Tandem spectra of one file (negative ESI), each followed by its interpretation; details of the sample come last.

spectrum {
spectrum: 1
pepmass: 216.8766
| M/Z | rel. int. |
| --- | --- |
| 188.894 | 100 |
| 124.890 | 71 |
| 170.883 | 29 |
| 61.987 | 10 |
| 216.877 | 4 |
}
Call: Reads as inorganic or metal-containing ion. Retention 732 s. Collision energy 30.

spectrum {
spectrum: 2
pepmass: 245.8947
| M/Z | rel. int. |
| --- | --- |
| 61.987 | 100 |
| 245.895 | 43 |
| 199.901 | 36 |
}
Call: Reads as inorganic or metal-containing ion. This scan alone may not settle the call. Retention 733 s. Collision energy 30.

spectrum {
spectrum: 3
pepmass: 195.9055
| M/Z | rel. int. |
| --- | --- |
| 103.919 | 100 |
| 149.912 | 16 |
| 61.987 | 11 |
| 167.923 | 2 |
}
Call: Reads as inorganic or metal-containing ion. Retention 733 s. Collision energy 30.

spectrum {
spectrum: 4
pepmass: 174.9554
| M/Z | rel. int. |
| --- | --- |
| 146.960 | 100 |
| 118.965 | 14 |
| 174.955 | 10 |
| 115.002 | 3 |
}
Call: Likely calcium adduct ion: CaC3H3O6-. Retention 733 s. Collision energy 30.

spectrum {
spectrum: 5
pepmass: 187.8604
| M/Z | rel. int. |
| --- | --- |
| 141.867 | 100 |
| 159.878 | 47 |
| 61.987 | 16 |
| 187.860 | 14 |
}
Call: Reads as inorganic or metal-containing ion. Retention 734 s. Collision energy 30.

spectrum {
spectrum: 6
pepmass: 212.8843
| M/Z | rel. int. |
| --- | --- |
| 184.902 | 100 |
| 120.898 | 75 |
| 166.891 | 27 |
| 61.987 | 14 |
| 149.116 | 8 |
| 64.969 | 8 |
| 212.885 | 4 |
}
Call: Reads as inorganic or metal-containing ion. Retention 734 s. Collision energy 30.

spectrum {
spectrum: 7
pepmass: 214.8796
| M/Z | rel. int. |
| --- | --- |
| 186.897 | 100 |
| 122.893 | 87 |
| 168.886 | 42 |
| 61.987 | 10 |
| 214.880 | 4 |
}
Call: Reads as inorganic or metal-containing ion. Retention 734 s. Collision energy 30.

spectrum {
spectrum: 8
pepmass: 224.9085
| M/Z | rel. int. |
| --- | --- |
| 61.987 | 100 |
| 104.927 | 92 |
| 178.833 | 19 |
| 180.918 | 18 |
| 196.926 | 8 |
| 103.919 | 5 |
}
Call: Reads as inorganic or metal-containing ion. Retention 734 s. Collision energy 30.

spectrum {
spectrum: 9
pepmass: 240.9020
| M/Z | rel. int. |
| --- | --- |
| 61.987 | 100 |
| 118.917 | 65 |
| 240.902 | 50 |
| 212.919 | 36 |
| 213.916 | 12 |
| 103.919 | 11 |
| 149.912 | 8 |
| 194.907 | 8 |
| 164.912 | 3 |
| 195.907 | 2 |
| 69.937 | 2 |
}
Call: Reads as inorganic or metal-containing ion. Retention 735 s. Collision energy 30.

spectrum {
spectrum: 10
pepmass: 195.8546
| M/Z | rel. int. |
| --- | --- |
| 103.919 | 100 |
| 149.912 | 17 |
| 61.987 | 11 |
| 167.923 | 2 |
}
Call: Reads as inorganic or metal-containing ion. The spectrum may be mixed. Retention 735 s. Collision energy 30.

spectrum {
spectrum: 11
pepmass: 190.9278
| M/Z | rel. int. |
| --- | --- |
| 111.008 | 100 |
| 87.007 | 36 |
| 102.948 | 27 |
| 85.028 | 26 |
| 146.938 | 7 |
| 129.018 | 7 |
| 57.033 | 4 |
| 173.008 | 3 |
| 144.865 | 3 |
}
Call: Reads as inorganic or metal-containing ion. The spectrum may be mixed. Retention 735 s. Collision energy 30.

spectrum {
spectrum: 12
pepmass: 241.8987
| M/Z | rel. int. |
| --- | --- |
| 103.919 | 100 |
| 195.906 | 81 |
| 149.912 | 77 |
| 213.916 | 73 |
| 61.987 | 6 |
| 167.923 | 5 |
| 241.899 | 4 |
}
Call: Reads as inorganic or metal-containing ion. Retention 735 s. Collision energy 30.

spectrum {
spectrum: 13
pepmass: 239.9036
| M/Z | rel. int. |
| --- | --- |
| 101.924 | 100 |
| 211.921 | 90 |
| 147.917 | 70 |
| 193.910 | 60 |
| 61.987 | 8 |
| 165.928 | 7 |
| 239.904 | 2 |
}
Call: Reads as inorganic or metal-containing ion. Retention 736 s. Collision energy 30.

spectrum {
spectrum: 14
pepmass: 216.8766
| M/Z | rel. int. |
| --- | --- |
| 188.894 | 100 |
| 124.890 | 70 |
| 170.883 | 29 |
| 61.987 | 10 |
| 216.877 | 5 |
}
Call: Reads as inorganic or metal-containing ion. Retention 736 s. Collision energy 30.

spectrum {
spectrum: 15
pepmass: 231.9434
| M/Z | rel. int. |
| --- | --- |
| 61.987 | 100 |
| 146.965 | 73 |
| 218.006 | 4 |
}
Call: Reads as inorganic or metal-containing ion. Retention 736 s. Collision energy 30.

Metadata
Organism or sample type: Arabidopsis thaliana
Instrument: Thermo Q Exactive HF hybrid Orbitrap
Method: HILIC amide, negative mode
Material: plant tissue
Study: Arabidopsis Nit1 knockout metabolomics
Accession: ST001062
